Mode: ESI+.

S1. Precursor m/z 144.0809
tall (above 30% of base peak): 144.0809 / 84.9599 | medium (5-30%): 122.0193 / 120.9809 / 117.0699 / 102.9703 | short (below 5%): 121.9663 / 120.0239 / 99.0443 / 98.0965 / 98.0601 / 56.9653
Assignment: Ion formula probably C10H10N+. Observed at 1.1 min.

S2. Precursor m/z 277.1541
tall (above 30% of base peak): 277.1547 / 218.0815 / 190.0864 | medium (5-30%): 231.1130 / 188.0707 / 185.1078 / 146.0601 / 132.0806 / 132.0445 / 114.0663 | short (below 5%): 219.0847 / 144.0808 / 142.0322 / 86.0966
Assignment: Ion formula probably C15H21N2O3+. (p = 0.82). Observed at 1.1 min.
Peak assignments: 277.1547 precursor | 231.1130 C13H15N2O2+ | 218.0815 C12H12NO3+ | 190.0864 C11H12NO2+ | 188.0707 C11H10NO2+ | 185.1078 C12H13N2+ | 146.0601 C9H8NO+ | 144.0808 C10H10N+ | 132.0806 C9H10N+ | 132.0445 C8H6NO+ | 86.0966 C5H12N+

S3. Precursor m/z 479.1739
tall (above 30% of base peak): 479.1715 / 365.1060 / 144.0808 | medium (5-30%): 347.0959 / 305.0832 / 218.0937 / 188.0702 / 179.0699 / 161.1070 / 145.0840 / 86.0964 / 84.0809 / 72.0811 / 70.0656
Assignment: Fragments with one fitting formula: 161.1070 C10H13N2+, 144.0808 C10H10N+, 86.0964 C5H12N+, 84.0809 C5H10N+, 72.0811 C4H10N+, 70.0656 C4H8N+. Often a marker: 86.0964 (leucine or isoleucine immonium), 70.0656 (proline immonium); isomers are possible. Tentative formulas, best first: C16H27N6O11+ 0.17. Observed at 1.1 min.

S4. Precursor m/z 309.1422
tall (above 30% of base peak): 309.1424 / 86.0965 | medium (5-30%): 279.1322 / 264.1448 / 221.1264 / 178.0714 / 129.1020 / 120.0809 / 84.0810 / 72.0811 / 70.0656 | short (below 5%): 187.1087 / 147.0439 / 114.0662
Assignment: Ion formula probably C13H22N2NaO5+. Class: Carboxylic acids and derivatives. (p = 0.66). Observed at 1.1 min.
Peak assignments: 309.1424 precursor | 279.1322 C12H20N2NaO4+ | 221.1264 C10H18N2NaO2+ | 178.0714 C6H12NO5+ | 147.0439 C9H7O2+ | 129.1020 C6H13N2O+ | 120.0809 C8H10N+ | 86.0965 C5H12N+ | 84.0810 C5H10N+ | 72.0811 C4H10N+ | 70.0656 C4H8N+

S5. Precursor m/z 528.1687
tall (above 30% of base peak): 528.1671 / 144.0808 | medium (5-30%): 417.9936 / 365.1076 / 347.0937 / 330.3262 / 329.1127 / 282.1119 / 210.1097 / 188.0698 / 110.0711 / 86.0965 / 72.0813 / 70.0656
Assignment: Fragments with one fitting formula: 144.0808 C10H10N+, 110.0711 C5H8N3+, 86.0965 C5H12N+, 72.0813 C4H10N+, 70.0656 C4H8N+. Often a marker: 110.0711 (histidine immonium), 86.0965 (leucine or isoleucine immonium), 70.0656 (proline immonium); isomers are possible. Observed at 1.1 min.

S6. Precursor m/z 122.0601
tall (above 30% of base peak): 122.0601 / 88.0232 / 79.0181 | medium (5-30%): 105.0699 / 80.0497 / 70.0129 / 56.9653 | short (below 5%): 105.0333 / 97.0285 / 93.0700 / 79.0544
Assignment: Ion formula probably C7H8NO+. The call may need more than this one scan. (p = 0.73). Observed at 1.2 min.
Peak assignments: 122.0601 precursor | 80.0497 C5H6N+ | 79.0181 C5H3O+
Chance of each structure for C7H7NO [M+H]+: Benzamide, NC(=O)c1ccccc1, p=0.14 | 7-oxabicyclo[4.1.0]hept-3-ene-3-carbonitrile, N#CC1=CCC2OC2C1, p=0.04 | other, p=0.82

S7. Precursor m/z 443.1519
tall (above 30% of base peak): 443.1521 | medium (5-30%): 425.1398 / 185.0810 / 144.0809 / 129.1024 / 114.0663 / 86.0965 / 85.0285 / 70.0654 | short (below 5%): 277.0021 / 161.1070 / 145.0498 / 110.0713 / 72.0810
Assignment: Tentatively N-lactoyl-Methionine, CSCCC(NC(=O)C(C)O)C(=O)O (C8H15NO4S, [2M+H]+). This ion alone may not settle the call. (p = 0.62). Observed at 1.2 min.
Peak assignments: 443.1521 precursor | 425.1398 C16H29N2O7S2+ | 185.0810 C9H13O4+ | 161.1070 C10H13N2+ | 145.0498 C6H9O4+ | 144.0809 C10H10N+ | 129.1024 C6H13N2O+ | 86.0965 C5H12N+ | 85.0285 C4H5O2+ | 72.0810 C4H10N+ | 70.0654 C4H8N+

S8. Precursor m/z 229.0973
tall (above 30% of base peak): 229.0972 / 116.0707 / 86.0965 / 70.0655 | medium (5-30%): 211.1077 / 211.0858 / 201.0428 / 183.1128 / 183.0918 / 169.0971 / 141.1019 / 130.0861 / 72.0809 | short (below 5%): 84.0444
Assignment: Ion formula C13H13N2O2+; adduct and structure open. Observed at 1.2 min.
